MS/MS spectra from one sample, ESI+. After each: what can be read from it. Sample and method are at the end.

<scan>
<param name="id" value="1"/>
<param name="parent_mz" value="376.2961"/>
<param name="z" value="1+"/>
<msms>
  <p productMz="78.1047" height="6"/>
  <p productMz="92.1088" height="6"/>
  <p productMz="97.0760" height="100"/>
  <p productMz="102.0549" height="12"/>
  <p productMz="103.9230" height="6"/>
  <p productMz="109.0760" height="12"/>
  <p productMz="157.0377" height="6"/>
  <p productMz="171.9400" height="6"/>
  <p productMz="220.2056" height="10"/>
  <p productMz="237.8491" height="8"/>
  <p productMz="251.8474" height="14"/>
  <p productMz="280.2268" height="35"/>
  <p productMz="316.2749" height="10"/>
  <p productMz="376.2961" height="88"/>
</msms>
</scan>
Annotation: Assigned ions: 280.2268 C17H30NO2+, 97.0760 C5H9N2+. Ion formula probably C22H38N3O2+. tR 4.1 min.

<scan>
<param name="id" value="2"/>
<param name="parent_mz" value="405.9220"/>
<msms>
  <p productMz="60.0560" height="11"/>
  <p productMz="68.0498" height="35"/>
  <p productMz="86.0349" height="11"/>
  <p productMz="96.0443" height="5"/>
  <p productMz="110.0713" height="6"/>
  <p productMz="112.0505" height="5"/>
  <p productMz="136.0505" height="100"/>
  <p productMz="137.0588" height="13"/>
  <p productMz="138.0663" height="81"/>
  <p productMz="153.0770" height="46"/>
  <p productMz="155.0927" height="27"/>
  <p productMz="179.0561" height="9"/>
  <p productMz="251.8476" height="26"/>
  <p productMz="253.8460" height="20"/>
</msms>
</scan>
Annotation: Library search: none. No confident formula. Small ions: 155.0927 C6H11N4O+, 153.0770 C6H9N4O+, 138.0663 C6H8N3O+, 112.0505 C4H6N3O+, 110.0713 C5H8N3+, 96.0443 C5H6NO+, 68.0498 C4H6N+. tR 4.1 min.

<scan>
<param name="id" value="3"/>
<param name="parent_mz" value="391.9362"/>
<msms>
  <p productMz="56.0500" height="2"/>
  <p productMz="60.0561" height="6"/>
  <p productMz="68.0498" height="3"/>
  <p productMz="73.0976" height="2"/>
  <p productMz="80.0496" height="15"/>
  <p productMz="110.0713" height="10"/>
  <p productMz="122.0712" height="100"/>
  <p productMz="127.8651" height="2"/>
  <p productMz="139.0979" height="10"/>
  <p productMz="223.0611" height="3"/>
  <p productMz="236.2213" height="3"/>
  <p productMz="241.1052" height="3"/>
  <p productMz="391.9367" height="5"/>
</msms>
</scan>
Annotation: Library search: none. No confident formula. Small ions: 139.0979 C6H11N4+, 122.0712 C6H8N3+, 110.0713 C5H8N3+, 80.0496 C5H6N+. tR 4.1 min.

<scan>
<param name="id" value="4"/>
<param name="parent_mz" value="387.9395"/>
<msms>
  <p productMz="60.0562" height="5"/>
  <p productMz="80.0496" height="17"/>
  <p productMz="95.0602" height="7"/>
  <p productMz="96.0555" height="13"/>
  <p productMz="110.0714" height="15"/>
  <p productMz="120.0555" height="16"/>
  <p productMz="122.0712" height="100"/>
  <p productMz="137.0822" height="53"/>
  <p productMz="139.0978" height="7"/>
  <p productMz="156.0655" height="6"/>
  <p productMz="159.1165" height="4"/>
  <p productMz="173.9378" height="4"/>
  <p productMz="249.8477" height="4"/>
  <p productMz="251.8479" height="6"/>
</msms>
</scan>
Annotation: Fragment formulas: 137.0822 C6H9N4+, 122.0712 C6H8N3+, 120.0555 C6H6N3+, 80.0496 C5H6N+. [M+H]+ of C11H11Br2N5O; best candidate, uncertain: Oroidin - CASMI2016 Category 1 - Challenge 7, Nc1nc(C=CCNC(=O)c2cc(Br)c(Br)[nH]2)c[nH]1. tR 4.1 min.
Chance of each structure for C11H11Br2N5O [M+H]+: Oroidin - CASMI2016 Category 1 - Challenge 7, Nc1nc(C=CCNC(=O)c2cc(Br)c(Br)[nH]2)c[nH]1: 53% | Nc1ncc(CC2CN=C(c3cc(Br)c(Br)[nH]3)O2)[nH]1: 10% | NCC=Cc1c[nH]c(NC(=O)c2cc(Br)c(Br)[nH]2)n1: 9% | Nc1ncc(C2CCN=C(c3c[nH]c(Br)c3Br)O2)[nH]1: 8% | Nc1ncc(C2CCNC(=O)c3cc(Br)c(Br)n32)[nH]1: 7% | something else: 13%

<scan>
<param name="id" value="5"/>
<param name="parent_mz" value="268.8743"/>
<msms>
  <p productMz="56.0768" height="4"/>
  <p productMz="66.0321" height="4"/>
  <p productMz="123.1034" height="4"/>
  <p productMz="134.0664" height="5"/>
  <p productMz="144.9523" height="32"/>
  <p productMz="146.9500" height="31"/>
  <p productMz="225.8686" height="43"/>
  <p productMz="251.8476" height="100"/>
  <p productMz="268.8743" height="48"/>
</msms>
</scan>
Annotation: Reads as inorganic or metal-containing ion. tR 4.1 min.

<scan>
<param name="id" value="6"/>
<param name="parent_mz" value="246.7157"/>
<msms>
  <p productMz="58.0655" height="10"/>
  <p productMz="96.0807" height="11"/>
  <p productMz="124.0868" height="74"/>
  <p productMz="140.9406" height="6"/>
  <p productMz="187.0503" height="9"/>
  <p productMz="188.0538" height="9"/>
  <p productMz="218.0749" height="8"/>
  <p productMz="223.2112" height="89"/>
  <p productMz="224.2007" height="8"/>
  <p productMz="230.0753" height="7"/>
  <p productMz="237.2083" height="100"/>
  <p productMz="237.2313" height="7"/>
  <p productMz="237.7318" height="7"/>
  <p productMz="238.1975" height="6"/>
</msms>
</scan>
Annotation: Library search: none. No confident formula. tR 4.2 min.

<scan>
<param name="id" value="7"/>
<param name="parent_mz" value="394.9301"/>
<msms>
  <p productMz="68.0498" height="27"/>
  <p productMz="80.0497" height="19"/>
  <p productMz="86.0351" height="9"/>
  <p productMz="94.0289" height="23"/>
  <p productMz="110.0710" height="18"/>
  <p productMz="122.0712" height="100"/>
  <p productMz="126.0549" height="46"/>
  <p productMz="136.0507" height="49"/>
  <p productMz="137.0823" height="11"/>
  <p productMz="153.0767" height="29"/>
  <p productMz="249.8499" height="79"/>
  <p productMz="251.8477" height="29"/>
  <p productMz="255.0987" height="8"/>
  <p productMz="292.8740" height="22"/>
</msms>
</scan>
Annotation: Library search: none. No confident formula. Small ions: 153.0767 C6H9N4O+, 137.0823 C6H9N4+, 126.0549 C6H8NO2+, 122.0712 C6H8N3+, 110.0710 C5H8N3+, 94.0289 C5H4NO+, 80.0497 C5H6N+, 68.0498 C4H6N+. tR 4.1 min.

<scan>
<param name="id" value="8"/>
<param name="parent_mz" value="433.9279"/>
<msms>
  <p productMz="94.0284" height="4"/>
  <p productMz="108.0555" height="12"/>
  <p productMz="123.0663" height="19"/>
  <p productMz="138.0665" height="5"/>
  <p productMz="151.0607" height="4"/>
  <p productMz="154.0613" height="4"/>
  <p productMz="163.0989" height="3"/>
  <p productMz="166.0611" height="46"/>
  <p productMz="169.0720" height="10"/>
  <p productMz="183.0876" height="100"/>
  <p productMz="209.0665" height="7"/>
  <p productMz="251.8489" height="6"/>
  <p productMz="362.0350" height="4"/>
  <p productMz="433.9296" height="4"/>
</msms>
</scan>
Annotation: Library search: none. No confident formula. Small ions: 169.0720 C6H9N4O2+, 138.0665 C6H8N3O+, 123.0663 C5H7N4+, 108.0555 C5H6N3+. tR 4.1 min.

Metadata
Source given for the study: environmental samples
MS platform: Q Exactive
This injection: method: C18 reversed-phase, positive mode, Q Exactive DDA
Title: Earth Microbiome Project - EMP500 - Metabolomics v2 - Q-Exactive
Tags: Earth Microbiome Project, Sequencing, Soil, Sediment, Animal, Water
